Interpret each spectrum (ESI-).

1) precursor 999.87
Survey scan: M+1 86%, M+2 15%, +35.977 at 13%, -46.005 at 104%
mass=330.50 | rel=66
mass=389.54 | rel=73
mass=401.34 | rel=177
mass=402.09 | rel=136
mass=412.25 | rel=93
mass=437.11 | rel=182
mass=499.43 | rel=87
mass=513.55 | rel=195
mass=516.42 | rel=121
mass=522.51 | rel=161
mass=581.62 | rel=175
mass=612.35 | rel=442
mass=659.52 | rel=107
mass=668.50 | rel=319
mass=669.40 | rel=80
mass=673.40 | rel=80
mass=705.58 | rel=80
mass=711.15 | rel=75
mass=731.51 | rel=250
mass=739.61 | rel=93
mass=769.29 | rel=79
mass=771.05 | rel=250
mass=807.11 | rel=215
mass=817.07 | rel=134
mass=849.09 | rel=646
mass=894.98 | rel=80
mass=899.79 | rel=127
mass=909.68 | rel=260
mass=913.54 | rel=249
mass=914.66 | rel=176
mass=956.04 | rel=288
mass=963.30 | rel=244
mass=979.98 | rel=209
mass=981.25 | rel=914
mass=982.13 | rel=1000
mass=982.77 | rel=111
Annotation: Best ion formula, uncertain: C63H115O8-. A better scan would help confirm this. Retention 98.6 min. Collision energy 35.

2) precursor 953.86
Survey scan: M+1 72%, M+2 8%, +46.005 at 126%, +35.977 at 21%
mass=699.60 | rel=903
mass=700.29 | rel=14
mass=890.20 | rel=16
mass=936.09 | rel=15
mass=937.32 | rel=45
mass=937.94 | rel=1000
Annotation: Best ion formula, uncertain: C62H113O6-. Another ion of the same compound would help confirm this. Retention 99.7 min. Collision energy 35.

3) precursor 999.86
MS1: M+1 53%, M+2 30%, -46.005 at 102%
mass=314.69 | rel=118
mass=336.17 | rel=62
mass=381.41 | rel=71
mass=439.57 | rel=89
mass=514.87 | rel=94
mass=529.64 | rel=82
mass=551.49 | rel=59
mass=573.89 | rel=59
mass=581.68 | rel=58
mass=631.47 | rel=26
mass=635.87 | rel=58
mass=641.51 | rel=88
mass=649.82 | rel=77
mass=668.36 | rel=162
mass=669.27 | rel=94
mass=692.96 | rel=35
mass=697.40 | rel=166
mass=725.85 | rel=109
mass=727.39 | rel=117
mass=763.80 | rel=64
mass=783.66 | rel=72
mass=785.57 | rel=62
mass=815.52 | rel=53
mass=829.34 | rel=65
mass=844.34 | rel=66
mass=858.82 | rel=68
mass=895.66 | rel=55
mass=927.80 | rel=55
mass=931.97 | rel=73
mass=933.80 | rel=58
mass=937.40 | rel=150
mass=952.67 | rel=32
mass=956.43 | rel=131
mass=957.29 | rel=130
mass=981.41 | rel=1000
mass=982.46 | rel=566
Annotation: Best ion formula, uncertain: C63H115O8-. A better scan would help confirm this. Retention 100.0 min. Collision energy 35.

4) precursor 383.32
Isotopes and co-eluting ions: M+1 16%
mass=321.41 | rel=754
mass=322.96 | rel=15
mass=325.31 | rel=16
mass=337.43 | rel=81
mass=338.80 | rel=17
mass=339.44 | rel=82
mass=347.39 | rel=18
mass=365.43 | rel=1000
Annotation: Best ion formula, uncertain: C23H43O4-. This spectrum alone may not be enough to confirm it. Retention 100.1 min. Collision energy 35.

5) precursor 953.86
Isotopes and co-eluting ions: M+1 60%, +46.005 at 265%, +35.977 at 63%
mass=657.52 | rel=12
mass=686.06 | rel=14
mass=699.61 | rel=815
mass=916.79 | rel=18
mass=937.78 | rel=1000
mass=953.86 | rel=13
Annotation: Best ion formula, uncertain: C62H113O6-. Another ion of the same compound would help confirm this. Retention 101.7 min. Collision energy 35.

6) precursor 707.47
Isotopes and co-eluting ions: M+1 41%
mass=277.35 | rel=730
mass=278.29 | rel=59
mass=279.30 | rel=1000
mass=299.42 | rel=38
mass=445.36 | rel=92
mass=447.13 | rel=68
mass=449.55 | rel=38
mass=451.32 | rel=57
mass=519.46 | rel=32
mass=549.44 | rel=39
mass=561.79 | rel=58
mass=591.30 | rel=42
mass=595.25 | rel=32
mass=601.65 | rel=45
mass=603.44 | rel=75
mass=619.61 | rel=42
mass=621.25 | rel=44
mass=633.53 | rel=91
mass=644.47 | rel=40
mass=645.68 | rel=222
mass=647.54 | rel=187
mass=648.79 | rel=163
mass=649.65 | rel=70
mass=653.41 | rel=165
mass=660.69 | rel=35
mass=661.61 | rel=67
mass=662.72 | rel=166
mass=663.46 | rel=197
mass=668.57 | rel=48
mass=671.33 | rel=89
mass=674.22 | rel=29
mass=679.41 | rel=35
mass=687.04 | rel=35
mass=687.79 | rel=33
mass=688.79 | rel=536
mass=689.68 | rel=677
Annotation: Best ion formula, uncertain: C40H68O8P-. This spectrum alone may not be enough to confirm it. Retention 101.4 min. Collision energy 35.

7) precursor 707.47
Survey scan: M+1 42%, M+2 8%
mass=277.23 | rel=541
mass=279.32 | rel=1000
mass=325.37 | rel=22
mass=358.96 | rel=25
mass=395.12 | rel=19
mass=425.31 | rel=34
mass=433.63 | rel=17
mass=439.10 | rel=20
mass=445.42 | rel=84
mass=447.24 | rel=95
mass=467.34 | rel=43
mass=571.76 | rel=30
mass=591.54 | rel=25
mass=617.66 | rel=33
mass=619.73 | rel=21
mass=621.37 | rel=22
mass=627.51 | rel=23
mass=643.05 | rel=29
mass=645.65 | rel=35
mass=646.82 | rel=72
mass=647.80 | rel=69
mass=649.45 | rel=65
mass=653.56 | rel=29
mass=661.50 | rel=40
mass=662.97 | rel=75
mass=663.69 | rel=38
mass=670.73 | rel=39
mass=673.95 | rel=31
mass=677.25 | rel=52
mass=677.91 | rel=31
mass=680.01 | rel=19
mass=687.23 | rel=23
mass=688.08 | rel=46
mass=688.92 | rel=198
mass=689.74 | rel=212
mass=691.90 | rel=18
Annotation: Best ion formula, uncertain: C40H68O8P-. A better scan would help confirm this. Retention 97.8 min. Collision energy 35.

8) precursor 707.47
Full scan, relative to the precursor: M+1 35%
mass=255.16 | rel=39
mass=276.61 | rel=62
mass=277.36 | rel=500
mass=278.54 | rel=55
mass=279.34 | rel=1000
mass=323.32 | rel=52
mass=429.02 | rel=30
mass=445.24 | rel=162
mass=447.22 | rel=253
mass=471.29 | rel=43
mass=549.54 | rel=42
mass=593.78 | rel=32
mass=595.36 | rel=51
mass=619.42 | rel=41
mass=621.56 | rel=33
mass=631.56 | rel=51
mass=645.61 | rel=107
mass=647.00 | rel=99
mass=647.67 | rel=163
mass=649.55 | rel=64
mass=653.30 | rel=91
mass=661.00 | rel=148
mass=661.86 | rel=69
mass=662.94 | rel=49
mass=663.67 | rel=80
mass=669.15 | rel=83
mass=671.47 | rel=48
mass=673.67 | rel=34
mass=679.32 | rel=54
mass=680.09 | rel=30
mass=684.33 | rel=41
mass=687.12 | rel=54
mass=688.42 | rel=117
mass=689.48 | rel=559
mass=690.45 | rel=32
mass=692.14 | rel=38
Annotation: Best ion formula, uncertain: C38H69NaO8P-. Another ion of the same compound would help confirm this. Retention 99.2 min. Collision energy 35.

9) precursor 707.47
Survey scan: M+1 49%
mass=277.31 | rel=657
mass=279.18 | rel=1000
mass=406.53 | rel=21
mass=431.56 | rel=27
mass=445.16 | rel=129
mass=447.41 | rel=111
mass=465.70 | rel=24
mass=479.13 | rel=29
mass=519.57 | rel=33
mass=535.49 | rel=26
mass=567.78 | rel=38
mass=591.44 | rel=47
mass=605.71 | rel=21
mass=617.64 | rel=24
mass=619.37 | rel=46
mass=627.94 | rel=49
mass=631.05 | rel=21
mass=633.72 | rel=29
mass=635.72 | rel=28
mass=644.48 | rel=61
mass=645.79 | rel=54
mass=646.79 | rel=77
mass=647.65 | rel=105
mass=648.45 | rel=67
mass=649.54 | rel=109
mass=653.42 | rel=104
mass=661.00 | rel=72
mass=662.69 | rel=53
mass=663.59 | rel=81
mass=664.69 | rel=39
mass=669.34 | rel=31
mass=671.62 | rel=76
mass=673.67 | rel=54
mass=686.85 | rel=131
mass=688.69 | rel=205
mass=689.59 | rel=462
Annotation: Best ion formula, uncertain: C38H69NaO8P-. Another ion of the same compound would help confirm this. Retention 100.1 min. Collision energy 35.

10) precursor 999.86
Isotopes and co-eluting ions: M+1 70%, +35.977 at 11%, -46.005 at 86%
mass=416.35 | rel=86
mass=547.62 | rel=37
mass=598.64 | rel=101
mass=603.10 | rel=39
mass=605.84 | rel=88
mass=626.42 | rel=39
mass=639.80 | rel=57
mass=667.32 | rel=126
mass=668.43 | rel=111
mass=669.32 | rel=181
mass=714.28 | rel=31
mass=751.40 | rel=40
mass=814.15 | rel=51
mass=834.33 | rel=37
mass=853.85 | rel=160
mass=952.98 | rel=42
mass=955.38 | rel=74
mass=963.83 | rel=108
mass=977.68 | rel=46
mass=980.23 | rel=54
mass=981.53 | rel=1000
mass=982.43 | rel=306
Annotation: Best ion formula, uncertain: C63H115O8-. A better scan would help confirm this. Retention 99.4 min. Collision energy 35.

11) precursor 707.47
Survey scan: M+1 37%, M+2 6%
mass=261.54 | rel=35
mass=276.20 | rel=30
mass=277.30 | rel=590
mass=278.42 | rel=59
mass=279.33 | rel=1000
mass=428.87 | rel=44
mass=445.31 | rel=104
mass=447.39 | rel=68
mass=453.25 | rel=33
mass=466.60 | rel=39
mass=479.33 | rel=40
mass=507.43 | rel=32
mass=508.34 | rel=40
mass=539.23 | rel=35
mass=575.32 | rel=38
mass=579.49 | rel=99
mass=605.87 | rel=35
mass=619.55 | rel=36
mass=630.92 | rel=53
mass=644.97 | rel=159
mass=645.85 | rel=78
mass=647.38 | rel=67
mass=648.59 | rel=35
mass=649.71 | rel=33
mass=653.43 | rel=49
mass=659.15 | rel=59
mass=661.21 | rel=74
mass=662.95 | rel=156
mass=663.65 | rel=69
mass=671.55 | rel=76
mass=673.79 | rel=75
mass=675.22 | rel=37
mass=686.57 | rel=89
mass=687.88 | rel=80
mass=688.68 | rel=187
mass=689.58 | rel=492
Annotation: Best ion formula, uncertain: C38H69NaO8P-. Another ion of the same compound would help confirm this. Retention 98.7 min. Collision energy 35.

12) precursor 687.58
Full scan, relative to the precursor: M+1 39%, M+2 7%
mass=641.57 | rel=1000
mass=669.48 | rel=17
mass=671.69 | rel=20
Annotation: Likely inorganic or metal-containing ion. A better scan would help confirm this. Retention 103.7 min. Collision energy 35.

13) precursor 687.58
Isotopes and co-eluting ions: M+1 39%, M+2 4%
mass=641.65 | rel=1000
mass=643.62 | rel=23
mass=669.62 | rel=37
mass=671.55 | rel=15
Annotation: Likely inorganic or metal-containing ion. A better scan would help confirm this. Retention 101.8 min. Collision energy 35.

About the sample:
Instrument: LTQ-FT (Thermo Fisher Scientific)
This injection: a blank or control run
Data set: LC-MS analysis of parsley
Accession: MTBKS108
